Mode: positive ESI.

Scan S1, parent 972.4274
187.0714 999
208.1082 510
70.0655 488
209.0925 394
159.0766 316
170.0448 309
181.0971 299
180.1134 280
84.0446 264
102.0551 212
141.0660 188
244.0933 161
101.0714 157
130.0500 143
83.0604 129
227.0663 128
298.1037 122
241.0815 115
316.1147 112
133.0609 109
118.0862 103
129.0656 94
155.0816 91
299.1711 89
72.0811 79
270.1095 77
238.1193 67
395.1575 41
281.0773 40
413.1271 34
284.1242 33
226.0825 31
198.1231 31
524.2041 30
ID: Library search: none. No confident formula. Small ions: 159.0766 C6H11N2O3+, 155.0816 C7H11N2O2+, 141.0660 C6H9N2O2+, 130.0500 C5H8NO3+, 129.0656 C5H9N2O2+, 118.0862 C5H12NO2+, 102.0551 C4H8NO2+, 101.0714 C4H9N2O+, 84.0446 C4H6NO+, 83.0604 C4H7N2+, 72.0811 C4H10N+, 70.0655 C4H8N+. Possible markers: 84.0446 (glutamate or glutamine fragment), 70.0655 (proline immonium). Eluted at 87 s.

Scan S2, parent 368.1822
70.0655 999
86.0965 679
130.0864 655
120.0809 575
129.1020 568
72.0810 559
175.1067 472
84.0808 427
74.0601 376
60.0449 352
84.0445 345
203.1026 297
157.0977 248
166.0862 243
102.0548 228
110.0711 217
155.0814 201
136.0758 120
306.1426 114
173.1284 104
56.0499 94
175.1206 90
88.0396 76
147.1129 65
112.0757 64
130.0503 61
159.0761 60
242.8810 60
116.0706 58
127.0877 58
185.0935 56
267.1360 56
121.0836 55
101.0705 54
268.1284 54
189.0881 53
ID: Tentatively Thr-Thr-Phe, CC(O)C(N)C(=O)NC(C(=O)NC(Cc1ccccc1)C(=O)O)C(C)O or a related isomer (C17H25N3O6, [M+H]+). Likely class: Polypeptides. Confidence 0.66. Eluted at 91 s.
Peaks:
  56.0499 C3H6N+
  60.0449 C2H6NO+
  70.0655 C4H8N+
  72.0810 C4H10N+
  74.0601 C3H8NO+
  84.0445 C4H6NO+
  84.0808 C5H10N+
  86.0965 C5H12N+
  88.0396 C3H6NO2+
  101.0705 C4H9N2O+
  102.0548 C4H8NO2+
  110.0711 C5H8N3+
  116.0706 C5H10NO2+
  120.0809 C8H10N+
  129.1020 C6H13N2O+
  130.0503 C5H8NO3+
  130.0864 C6H12NO2+
  136.0758 C8H10NO+
  147.1129 C6H15N2O2+
  155.0814 C7H11N2O2+
  157.0977 C7H13N2O2+
  159.0761 C6H11N2O3+
  166.0862 C9H12NO2+
  173.1284 C8H17N2O2+
  189.0881 C7H13N2O4+
  203.1026 C8H15N2O4+
  268.1284 C12H18N3O4+
Candidates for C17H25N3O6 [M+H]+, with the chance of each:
  0.66 Thr-Thr-Phe, CC(O)C(N)C(=O)NC(C(=O)NC(Cc1ccccc1)C(=O)O)C(C)O
  0.34 none of these

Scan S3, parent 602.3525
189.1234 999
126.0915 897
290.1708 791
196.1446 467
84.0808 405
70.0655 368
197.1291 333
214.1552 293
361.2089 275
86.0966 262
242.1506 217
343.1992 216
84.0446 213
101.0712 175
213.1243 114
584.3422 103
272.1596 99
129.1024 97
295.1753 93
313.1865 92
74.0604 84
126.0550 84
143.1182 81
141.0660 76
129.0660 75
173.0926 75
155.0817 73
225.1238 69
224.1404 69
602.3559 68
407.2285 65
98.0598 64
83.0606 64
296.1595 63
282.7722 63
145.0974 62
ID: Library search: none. No confident formula. Precursor loses H2O to 584.3422. Small ions: 173.0926 C7H13N2O3+, 155.0817 C7H11N2O2+, 145.0974 C6H13N2O2+, 143.1182 C7H15N2O+, 141.0660 C6H9N2O2+, 129.1024 C6H13N2O+, 129.0660 C5H9N2O2+, 126.0915 C7H12NO+, 126.0550 C6H8NO2+, 101.0712 C4H9N2O+, 86.0966 C5H12N+, 84.0808 C5H10N+, 84.0446 C4H6NO+, 83.0606 C4H7N2+, 74.0604 C3H8NO+, 70.0655 C4H8N+. Possible markers: 86.0966 (leucine or isoleucine immonium), 84.0808 (lysine or pipecolate immonium), 84.0446 (glutamate or glutamine fragment). Eluted at 99 s.

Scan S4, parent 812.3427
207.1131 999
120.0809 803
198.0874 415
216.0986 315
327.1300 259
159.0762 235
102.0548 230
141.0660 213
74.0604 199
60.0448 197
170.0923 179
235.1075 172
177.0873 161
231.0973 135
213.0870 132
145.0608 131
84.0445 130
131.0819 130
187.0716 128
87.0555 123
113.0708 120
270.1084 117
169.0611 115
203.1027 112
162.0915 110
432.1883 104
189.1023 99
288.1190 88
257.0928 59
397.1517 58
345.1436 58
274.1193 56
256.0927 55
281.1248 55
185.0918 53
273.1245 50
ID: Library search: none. No confident formula. Small ions: 170.0923 C7H12N3O2+, 169.0611 C7H9N2O3+, 159.0762 C6H11N2O3+, 145.0608 C5H9N2O3+, 141.0660 C6H9N2O2+, 131.0819 C5H11N2O2+, 120.0809 C8H10N+, 113.0708 C5H9N2O+, 102.0548 C4H8NO2+, 87.0555 C3H7N2O+, 84.0445 C4H6NO+, 74.0604 C3H8NO+, 60.0448 C2H6NO+. Possible markers: 120.0809 (phenylalanine immonium). Eluted at 99 s.

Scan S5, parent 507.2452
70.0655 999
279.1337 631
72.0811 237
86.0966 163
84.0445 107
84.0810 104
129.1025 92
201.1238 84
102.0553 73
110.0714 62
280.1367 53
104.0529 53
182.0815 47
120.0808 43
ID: C24H35N4O8+; most likely C24H34N4O8 as [M+H]+. No structure assigned. Confidence 0.75. Eluted at 113 s.
Peaks:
  70.0655 C4H8N+
  72.0811 C4H10N+
  84.0445 C4H6NO+
  84.0810 C5H10N+
  86.0966 C5H12N+
  102.0553 C4H8NO2+
  110.0714 C5H8N3+
  120.0808 C8H10N+
  129.1025 C6H13N2O+
  182.0815 C9H12NO3+
  201.1238 C9H17N2O3+
  279.1337 C14H19N2O4+

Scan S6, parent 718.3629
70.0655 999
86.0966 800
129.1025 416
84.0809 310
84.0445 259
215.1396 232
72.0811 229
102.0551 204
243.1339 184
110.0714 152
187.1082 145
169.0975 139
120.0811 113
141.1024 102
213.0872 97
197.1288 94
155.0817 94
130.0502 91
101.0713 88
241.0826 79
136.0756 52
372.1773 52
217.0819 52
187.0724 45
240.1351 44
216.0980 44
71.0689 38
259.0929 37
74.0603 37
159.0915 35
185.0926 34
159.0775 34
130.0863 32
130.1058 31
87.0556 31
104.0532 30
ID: Tentative composition C30H52N7O13+. Confidence 0.65. Eluted at 141 s.
Peaks:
  70.0655 C4H8N+
  72.0811 C4H10N+
  84.0445 C4H6NO+
  84.0809 C5H10N+
  86.0966 C5H12N+
  101.0713 C4H9N2O+
  102.0551 C4H8NO2+
  110.0714 C5H8N3+
  120.0811 C8H10N+
  129.1025 C6H13N2O+
  130.0502 C5H8NO3+
  136.0756 C8H10NO+
  141.1024 C7H13N2O+
  155.0817 C7H11N2O2+
  169.0975 C8H13N2O2+
  187.1082 C8H15N2O3+
  197.1288 C10H17N2O2+
  213.0872 C9H13N2O4+
  215.1396 C10H19N2O3+
  216.0980 C8H14N3O4+
  217.0819 C8H13N2O5+
  240.1351 C11H18N3O3+
  243.1339 C11H19N2O4+

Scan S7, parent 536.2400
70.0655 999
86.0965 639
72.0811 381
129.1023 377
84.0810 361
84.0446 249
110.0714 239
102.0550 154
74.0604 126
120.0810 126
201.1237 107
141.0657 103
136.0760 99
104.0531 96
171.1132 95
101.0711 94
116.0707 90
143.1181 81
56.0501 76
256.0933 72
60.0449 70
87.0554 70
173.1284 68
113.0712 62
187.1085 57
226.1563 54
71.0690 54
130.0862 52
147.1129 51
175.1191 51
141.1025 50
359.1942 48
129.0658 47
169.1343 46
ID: C21H38N5O9S+; most likely C21H37N5O9S as [M+H]+. No structure assigned. Confidence 0.78. Eluted at 141 s.
Peaks:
  56.0501 C3H6N+
  60.0449 C2H6NO+
  70.0655 C4H8N+
  72.0811 C4H10N+
  74.0604 C3H8NO+
  84.0446 C4H6NO+
  84.0810 C5H10N+
  86.0965 C5H12N+
  87.0554 C3H7N2O+
  101.0711 C4H9N2O+
  102.0550 C4H8NO2+
  104.0531 C4H10NS+
  110.0714 C5H8N3+
  113.0712 C5H9N2O+
  116.0707 C5H10NO2+
  120.0810 C8H10N+
  129.0658 C5H9N2O2+
  129.1023 C6H13N2O+
  130.0862 C6H12NO2+
  136.0760 C8H10NO+
  141.0657 C6H9N2O2+
  141.1025 C7H13N2O+
  143.1181 C7H15N2O+
  147.1129 C6H15N2O2+
  169.1343 C9H17N2O+
  171.1132 C8H15N2O2+
  173.1284 C8H17N2O2+
  175.1191 C6H15N4O2+
  187.1085 C8H15N2O3+
  201.1237 C9H17N2O3+
  256.0933 C10H14N3O5+
Candidates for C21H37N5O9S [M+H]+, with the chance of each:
  0.16 CCC(C)C(NC(=O)C(CC(=O)O)NC(=O)C(NC(=O)CN)C(C)O)C(=O)NC(CCSC)C(=O)O (in silico)
  0.84 none of these

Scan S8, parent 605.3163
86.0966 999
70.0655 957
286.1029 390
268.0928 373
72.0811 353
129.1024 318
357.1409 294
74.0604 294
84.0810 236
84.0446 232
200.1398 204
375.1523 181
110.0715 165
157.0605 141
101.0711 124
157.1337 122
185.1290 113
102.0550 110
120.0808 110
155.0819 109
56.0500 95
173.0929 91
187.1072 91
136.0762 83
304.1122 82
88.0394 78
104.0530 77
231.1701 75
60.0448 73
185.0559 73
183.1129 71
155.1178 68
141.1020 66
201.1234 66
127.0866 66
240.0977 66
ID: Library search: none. No confident formula. Small ions: 157.1337 C8H17N2O+, 157.0605 C6H9N2O3+, 155.1178 C8H15N2O+, 155.0819 C7H11N2O2+, 136.0762 C8H10NO+, 129.1024 C6H13N2O+, 127.0866 C6H11N2O+, 120.0808 C8H10N+, 110.0715 C5H8N3+, 102.0550 C4H8NO2+, 101.0711 C4H9N2O+, 88.0394 C3H6NO2+, 86.0966 C5H12N+, 84.0810 C5H10N+, 84.0446 C4H6NO+, 74.0604 C3H8NO+, 72.0811 C4H10N+, 70.0655 C4H8N+, 60.0448 C2H6NO+, 56.0500 C3H6N+. Possible markers: 110.0715 (histidine immonium), 86.0966 (leucine or isoleucine immonium), 84.0810 (lysine or pipecolate immonium). Eluted at 149 s.

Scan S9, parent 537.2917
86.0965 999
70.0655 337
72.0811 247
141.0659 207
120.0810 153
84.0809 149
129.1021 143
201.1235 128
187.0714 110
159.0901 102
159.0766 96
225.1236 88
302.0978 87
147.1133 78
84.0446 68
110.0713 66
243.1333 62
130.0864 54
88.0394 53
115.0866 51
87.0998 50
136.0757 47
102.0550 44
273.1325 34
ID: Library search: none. Formula candidates: C26H41N4O8+ 0.21. Small ions: 159.0766 C6H11N2O3+, 147.1133 C6H15N2O2+, 141.0659 C6H9N2O2+, 130.0864 C6H12NO2+, 129.1021 C6H13N2O+, 120.0810 C8H10N+, 115.0866 C5H11N2O+, 110.0713 C5H8N3+, 88.0394 C3H6NO2+, 86.0965 C5H12N+, 84.0809 C5H10N+, 84.0446 C4H6NO+, 72.0811 C4H10N+, 70.0655 C4H8N+. Possible markers: 120.0810 (phenylalanine immonium), 86.0965 (leucine or isoleucine immonium), 70.0655 (proline immonium). Eluted at 203 s.

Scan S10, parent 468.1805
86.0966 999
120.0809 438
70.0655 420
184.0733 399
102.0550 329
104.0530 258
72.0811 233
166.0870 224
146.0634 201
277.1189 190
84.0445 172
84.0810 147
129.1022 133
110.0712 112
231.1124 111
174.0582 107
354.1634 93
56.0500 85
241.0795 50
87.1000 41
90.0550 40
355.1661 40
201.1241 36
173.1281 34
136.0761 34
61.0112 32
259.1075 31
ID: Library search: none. Formula candidates: C21H30N3O7S+ 0.17. Small ions: 166.0870 C9H12NO2+, 129.1022 C6H13N2O+, 120.0809 C8H10N+, 110.0712 C5H8N3+, 102.0550 C4H8NO2+, 86.0966 C5H12N+, 84.0810 C5H10N+, 84.0445 C4H6NO+, 72.0811 C4H10N+, 70.0655 C4H8N+, 56.0500 C3H6N+. Possible markers: 120.0809 (phenylalanine immonium), 84.0445 (glutamate or glutamine fragment), 70.0655 (proline immonium). Eluted at 205 s.

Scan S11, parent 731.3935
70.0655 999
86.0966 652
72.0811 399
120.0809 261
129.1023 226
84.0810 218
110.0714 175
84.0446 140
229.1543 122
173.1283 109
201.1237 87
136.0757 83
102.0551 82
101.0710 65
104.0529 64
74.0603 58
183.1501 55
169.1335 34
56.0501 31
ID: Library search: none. No confident formula. Small ions: 136.0757 C8H10NO+, 129.1023 C6H13N2O+, 120.0809 C8H10N+, 110.0714 C5H8N3+, 102.0551 C4H8NO2+, 101.0710 C4H9N2O+, 86.0966 C5H12N+, 84.0810 C5H10N+, 84.0446 C4H6NO+, 74.0603 C3H8NO+, 72.0811 C4H10N+, 70.0655 C4H8N+. Possible markers: 120.0809 (phenylalanine immonium), 110.0714 (histidine immonium), 86.0966 (leucine or isoleucine immonium). Eluted at 206 s.

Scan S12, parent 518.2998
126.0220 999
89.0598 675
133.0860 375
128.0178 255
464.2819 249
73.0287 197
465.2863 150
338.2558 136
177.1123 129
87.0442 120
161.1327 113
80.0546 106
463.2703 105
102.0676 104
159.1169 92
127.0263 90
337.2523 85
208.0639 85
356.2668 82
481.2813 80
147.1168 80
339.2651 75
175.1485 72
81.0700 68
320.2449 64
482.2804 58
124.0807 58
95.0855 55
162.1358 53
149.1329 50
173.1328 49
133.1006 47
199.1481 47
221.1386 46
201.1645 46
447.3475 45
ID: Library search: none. No confident formula. Small ions: 161.1327 C12H17+, 159.1169 C12H15+, 149.1329 C11H17+, 147.1168 C11H15+, 133.0860 C6H13O3+, 95.0855 C7H11+, 89.0598 C4H9O2+, 87.0442 C4H7O2+, 81.0700 C6H9+, 73.0287 C3H5O2+. Possible markers: 133.0860 (polyethylene glycol unit), 89.0598 (polyethylene glycol unit). Eluted at 236 s.

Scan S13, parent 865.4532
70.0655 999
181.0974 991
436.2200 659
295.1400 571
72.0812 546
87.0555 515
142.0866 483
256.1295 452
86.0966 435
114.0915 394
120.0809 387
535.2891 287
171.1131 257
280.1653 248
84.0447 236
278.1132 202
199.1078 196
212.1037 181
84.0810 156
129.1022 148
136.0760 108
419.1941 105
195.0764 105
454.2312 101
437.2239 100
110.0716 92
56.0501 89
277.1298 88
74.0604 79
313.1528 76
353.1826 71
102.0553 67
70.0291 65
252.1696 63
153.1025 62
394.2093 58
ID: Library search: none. No confident formula. Small ions: 171.1131 C8H15N2O2+, 153.1025 C8H13N2O+, 142.0866 C7H12NO2+, 136.0760 C8H10NO+, 129.1022 C6H13N2O+, 120.0809 C8H10N+, 114.0915 C6H12NO+, 102.0553 C4H8NO2+, 87.0555 C3H7N2O+, 86.0966 C5H12N+, 84.0810 C5H10N+, 84.0447 C4H6NO+, 74.0604 C3H8NO+, 72.0812 C4H10N+, 70.0655 C4H8N+, 70.0291 C3H4NO+, 56.0501 C3H6N+. Possible markers: 120.0809 (phenylalanine immonium), 86.0966 (leucine or isoleucine immonium), 84.0810 (lysine or pipecolate immonium). Eluted at 253 s.

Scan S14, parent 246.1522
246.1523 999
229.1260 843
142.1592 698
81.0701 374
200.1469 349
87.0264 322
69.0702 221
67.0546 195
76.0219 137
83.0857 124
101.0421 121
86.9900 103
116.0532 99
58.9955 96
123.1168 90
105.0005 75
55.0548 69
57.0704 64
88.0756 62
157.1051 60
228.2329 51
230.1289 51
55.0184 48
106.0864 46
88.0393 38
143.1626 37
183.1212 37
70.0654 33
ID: Likely 2-octyl-1,3-thiazolidine-4-carboxylic acid, CCCCCCCCC1NC(C(=O)O)CS1 (C12H23NO2S, [M+H]+). Likely class: Carboxylic acids and derivatives. Confidence 0.70. Eluted at 261 s.
Peaks:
  55.0184 C3H3O+
  55.0548 C4H7+
  57.0704 C4H9+ from *CCCC
  58.9955 C2H3S+
  67.0546 C5H7+
  69.0702 C5H9+
  76.0219 C2H6NS+
  81.0701 C6H9+
  83.0857 C6H11+
  86.9900 C3H3OS+
  87.0264 C4H7S+
  88.0393 C3H6NO2+
  88.0756 C4H10NO+
  101.0421 C5H9S+
  105.0005 C3H5O2S+
  106.0864 C4H12NO2+
  116.0532 C5H10NS+
  123.1168 C9H15+
  142.1592 C9H20N+
  157.1051 C9H17S+ (C3H7NO2 lost)
  183.1212 C11H19S+ (CH5NO2 lost)
  200.1469 C11H22NS+ (CH2O2 lost)
  229.1260 C12H21O2S+ (NH3 lost)
  246.1523 C12H24NO2S+ (precursor)
Candidates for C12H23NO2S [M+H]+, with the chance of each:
  0.70 2-octyl-1,3-thiazolidine-4-carboxylic acid, CCCCCCCCC1NC(C(=O)O)CS1
  0.30 none of these

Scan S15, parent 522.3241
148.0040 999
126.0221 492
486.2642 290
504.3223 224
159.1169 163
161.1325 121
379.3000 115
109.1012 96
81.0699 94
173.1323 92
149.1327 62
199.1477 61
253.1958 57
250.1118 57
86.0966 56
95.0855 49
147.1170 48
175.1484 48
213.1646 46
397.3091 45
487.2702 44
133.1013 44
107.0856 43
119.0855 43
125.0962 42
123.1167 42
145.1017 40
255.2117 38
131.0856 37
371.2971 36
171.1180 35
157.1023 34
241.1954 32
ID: The ion is C29H48NO5S+. A better scan would help confirm this. Confidence 0.92. Eluted at 263 s.
Peaks:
  81.0699 C6H9+
  86.0966 C5H12N+
  95.0855 C7H11+
  107.0856 C8H11+
  109.1012 C8H13+
  119.0855 C9H11+
  123.1167 C9H15+
  125.0962 C8H13O+
  126.0221 C2H8NO3S+
  133.1013 C10H13+
  147.1170 C11H15+
  149.1327 C11H17+
  159.1169 C12H15+
  161.1325 C12H17+
  173.1323 C13H17+
  175.1484 C13H19+
  199.1477 C15H19+
  213.1646 C16H21+
  250.1118 C10H20NO4S+
  253.1958 C19H25+
  379.3000 C27H39O+
  397.3091 C27H41O2+

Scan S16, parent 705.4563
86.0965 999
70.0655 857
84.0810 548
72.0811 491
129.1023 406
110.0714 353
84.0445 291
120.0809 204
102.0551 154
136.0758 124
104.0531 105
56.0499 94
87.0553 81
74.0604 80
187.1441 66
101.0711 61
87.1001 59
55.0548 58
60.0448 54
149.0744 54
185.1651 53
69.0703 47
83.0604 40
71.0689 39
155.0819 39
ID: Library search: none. Formula candidates: C32H69N2O12S+ 0.08. Small ions: 136.0758 C8H10NO+, 129.1023 C6H13N2O+, 120.0809 C8H10N+, 110.0714 C5H8N3+, 102.0551 C4H8NO2+, 101.0711 C4H9N2O+, 87.0553 C3H7N2O+, 86.0965 C5H12N+, 84.0810 C5H10N+, 84.0445 C4H6NO+, 74.0604 C3H8NO+, 72.0811 C4H10N+, 70.0655 C4H8N+, 60.0448 C2H6NO+, 56.0499 C3H6N+, 55.0548 C4H7+. Possible markers: 120.0809 (phenylalanine immonium), 110.0714 (histidine immonium), 86.0965 (leucine or isoleucine immonium). Eluted at 263 s.
